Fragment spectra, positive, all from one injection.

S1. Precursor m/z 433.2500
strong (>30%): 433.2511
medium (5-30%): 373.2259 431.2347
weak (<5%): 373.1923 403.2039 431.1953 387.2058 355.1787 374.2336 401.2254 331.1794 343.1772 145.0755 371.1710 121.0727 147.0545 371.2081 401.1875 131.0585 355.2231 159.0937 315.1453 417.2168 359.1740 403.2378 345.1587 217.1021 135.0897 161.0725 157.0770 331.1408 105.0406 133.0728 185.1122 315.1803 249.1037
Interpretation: Mass differences fit CH2O to 403.2378. Formula: undetermined. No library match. It comes off at 3.6 min.

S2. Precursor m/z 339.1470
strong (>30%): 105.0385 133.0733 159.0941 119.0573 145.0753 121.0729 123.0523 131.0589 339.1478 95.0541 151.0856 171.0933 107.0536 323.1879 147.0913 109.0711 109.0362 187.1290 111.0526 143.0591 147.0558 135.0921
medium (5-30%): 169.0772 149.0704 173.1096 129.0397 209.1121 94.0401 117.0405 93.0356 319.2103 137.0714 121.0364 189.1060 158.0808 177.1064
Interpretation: Fragments with one fitting formula: 158.0808 C7H12NO3+, 137.0714 C7H9N2O+, 135.0921 C8H11N2+, 94.0401 C4H4N3+. Formula: undetermined. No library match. It comes off at 3.7 min.

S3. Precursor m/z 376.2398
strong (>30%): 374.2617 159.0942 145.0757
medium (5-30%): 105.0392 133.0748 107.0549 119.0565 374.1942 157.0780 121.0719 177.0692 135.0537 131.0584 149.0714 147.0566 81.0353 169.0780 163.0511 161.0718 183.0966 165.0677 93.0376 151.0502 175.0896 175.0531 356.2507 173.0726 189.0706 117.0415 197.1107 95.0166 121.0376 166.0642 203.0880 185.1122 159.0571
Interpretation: Formula: undetermined. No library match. It comes off at 2.3 min.

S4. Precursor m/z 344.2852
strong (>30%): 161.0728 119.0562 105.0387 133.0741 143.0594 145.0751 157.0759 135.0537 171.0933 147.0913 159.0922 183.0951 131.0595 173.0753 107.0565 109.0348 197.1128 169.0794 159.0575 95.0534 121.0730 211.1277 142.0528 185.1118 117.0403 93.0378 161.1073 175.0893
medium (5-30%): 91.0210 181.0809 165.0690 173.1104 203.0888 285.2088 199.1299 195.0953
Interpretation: Formula: undetermined. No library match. It comes off at 2.9 min.

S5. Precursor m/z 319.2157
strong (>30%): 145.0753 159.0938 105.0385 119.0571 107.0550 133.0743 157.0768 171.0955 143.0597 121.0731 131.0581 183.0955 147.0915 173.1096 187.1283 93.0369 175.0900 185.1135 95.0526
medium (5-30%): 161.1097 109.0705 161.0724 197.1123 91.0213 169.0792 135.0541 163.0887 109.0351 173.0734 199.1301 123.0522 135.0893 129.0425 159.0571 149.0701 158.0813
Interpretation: Formula: undetermined. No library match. It comes off at 2.0 min.

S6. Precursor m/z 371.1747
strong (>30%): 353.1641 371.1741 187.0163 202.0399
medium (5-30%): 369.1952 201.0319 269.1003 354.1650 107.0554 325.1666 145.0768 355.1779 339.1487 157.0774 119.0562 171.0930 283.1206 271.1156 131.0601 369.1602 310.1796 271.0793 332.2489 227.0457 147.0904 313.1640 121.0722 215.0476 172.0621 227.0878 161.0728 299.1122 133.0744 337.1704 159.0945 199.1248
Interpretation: Mass differences fit H2O to 353.1641, CH4O to 339.1487. Formula: undetermined. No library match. It comes off at 4.0 min.

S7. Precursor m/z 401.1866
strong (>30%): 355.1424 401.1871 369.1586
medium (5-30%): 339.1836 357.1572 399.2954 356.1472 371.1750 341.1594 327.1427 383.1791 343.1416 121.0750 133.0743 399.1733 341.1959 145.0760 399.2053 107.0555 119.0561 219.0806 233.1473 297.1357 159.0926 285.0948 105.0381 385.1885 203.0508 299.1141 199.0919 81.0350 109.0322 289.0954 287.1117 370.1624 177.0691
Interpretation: Tentative composition C25H25N2O3+. It comes off at 2.9 min.

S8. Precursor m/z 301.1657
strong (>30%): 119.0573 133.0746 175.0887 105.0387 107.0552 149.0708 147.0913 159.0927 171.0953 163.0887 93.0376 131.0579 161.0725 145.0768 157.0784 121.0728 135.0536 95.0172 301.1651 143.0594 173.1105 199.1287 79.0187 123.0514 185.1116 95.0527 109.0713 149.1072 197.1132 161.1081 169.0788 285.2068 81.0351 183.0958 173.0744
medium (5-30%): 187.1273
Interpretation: Fragments with one fitting formula: 149.1072 C9H13N2+. Formula: undetermined. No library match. It comes off at 2.4 min.

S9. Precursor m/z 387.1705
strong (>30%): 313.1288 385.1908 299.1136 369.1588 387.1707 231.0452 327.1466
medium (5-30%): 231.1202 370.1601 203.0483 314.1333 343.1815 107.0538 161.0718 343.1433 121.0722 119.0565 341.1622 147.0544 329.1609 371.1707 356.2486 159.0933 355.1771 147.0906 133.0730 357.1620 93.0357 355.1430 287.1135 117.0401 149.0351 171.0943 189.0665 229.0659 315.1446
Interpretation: Mass differences fit H2O to 369.1588, CH4O to 355.1430. Formula: undetermined. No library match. It comes off at 3.3 min.

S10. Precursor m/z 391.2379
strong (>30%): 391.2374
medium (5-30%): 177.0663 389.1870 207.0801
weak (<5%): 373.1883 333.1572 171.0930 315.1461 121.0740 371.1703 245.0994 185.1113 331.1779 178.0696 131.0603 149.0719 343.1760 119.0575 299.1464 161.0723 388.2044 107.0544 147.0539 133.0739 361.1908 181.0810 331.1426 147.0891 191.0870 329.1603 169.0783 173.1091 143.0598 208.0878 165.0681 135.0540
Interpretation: Formula: undetermined. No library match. It comes off at 1.9 min.

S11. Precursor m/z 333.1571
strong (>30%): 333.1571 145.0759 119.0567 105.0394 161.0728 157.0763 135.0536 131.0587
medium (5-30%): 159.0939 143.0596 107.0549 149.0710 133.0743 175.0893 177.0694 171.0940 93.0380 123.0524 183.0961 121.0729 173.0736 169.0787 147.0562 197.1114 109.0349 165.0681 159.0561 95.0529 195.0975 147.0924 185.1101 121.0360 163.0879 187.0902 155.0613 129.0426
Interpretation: Formula: undetermined. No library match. It comes off at 2.6 min.

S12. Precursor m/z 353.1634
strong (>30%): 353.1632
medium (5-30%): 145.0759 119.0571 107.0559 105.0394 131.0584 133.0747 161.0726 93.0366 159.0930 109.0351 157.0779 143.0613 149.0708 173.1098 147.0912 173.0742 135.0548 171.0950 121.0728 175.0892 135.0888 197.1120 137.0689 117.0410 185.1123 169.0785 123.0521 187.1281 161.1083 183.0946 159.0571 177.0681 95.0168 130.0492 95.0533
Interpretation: Formula: undetermined. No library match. It comes off at 3.1 min.

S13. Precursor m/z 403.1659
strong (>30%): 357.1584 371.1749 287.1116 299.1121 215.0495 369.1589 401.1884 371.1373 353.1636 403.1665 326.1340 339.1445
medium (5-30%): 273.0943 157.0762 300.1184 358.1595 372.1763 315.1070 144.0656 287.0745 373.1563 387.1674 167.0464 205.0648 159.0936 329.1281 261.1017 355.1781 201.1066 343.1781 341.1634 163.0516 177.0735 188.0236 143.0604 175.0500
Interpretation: Fragments with one fitting formula: 144.0656 C6H10NO3+. Formula: undetermined. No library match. It comes off at 2.1 min.

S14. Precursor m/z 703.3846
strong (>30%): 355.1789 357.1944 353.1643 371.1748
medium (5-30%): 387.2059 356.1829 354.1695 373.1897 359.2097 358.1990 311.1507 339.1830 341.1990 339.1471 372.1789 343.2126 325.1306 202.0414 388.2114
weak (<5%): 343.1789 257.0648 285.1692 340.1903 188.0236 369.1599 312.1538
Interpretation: Candidate ion formulas, none certain: C34H59N2O11S+ (100% of fragment height). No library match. It comes off at 3.9 min.

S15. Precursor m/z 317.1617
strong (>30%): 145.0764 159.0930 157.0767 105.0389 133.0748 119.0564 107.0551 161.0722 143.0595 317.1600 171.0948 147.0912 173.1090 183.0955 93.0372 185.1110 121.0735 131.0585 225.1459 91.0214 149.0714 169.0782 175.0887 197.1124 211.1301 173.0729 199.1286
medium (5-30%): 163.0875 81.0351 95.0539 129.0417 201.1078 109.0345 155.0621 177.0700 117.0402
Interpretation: Formula: undetermined. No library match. It comes off at 2.8 min.

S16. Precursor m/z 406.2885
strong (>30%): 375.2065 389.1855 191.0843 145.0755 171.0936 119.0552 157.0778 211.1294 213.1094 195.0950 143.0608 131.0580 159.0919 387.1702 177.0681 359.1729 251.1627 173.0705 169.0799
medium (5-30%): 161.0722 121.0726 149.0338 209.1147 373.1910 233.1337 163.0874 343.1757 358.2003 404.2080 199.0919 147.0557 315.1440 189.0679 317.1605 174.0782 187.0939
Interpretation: Formula: undetermined. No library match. It comes off at 2.6 min.

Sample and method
Species: Sarcophyton glaucum
Acquired on: maXis
Study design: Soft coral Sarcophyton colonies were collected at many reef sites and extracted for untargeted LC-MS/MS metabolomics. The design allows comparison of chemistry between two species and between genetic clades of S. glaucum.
Material: soft coral tissue, dried
Extract: dichloromethane-methanol (1:1)
Method: C18 reverse phase, ESI positive, maXis
Latitude and longitude as deposited: 7.27 N, 134.53 E
Genotype: clade D
Dataset: Sarcophyton coral samples from Palau
